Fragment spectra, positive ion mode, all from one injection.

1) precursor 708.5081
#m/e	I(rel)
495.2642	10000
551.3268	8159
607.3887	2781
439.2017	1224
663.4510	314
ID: Candidate ion formulas, none certain: C44H71NO4P+, score 0.10. RT 1397 s.

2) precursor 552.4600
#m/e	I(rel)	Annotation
76.0397	10000	C2H6NO2+
440.2050	4263
496.2674	4211
312.2522	3137	C18H34NO3+
384.1426	1506
81.0701	1422	C6H9+
83.0857	1416	C6H11+
97.1013	1198	C7H13+
95.0856	1169	C7H11+
219.2095	1157	C16H27+
135.1162	1154	C10H15+
109.1013	1122	C8H13+
439.2019	1099
57.0704	1039	C4H9+
237.2209	1018	C16H29O+
121.1008	980	C9H13+
123.1166	963	C9H15+
149.1322	862	C11H17+
383.1405	815
71.0859	770	C5H11+
266.2469	646	C17H32NO+
69.0704	574	C5H9+
ID: C33H62NO5+; most likely C33H61NO5 as [M+H]+. No structure assigned. Class: Carboxylic acids and derivatives. RT 1398 s.
Candidates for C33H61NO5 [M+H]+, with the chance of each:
  CC(C)CCCCCCCC=CCCC(=O)OC(CCCCCCCCCCC(C)C)CC(=O)NCC(=O)O, p=18%
  2-[8-[(Z)-pentadec-9-enoyl]oxyhexadecanoylamino]acetic acid, CCCCCC=CCCCCCCCC(=O)OC(CCCCCCCC)CCCCCCC(=O)NCC(=O)O, p=6%
  2-[8-[(Z)-hexadec-9-enoyl]oxypentadecanoylamino]acetic acid, CCCCCCC=CCCCCCCCC(=O)OC(CCCCCCC)CCCCCCC(=O)NCC(=O)O, p=3%
  none of these, p=73%

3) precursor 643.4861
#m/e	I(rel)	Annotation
129.1017	10000	C6H13N2O+
609.4827	7964
299.2326	7759	C16H31N2O3+
145.0603	6992	C5H9N2O3+
266.2466	4089	C17H32NO+
409.3421	3691	C24H45N2O3+
381.2729	3528	C21H37N2O4+
294.2429	3127	C18H32NO2+
327.2268	2749	C17H31N2O4+
84.0810	2500	C5H10N+
106.0499	2374	C3H8NO3+
391.3297	1412
252.2317	1335	C16H30NO+
281.2220	1180	C16H29N2O2+
237.2209	1130	C16H29O+
373.3196	941
591.4678	857
309.2142	792
83.0858	770	C6H11+
523.4148	756
208.1697	754	C13H22NO+
116.0702	678	C5H10NO2+
ID: Ion formula probably C35H67N2O8+. This ion alone may not settle the call. RT 1399 s.

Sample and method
Source: Vibrio lentus
Mass spectrometer: Q Exactive Plus
Preparation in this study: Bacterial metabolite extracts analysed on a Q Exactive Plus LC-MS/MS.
Study design: Metabolite extracts of marine bacterial isolates from the Wadden Sea were submitted as reference data for microbeMASST. Each run is a different bacterial isolate, with no treatment comparison.
Setting: Wadden Sea isolate
Material: bacterial metabolite extract
Dataset: microbeMASST submission MPI Bremen
Tags: Bacteria, Metabolite extract
Accession: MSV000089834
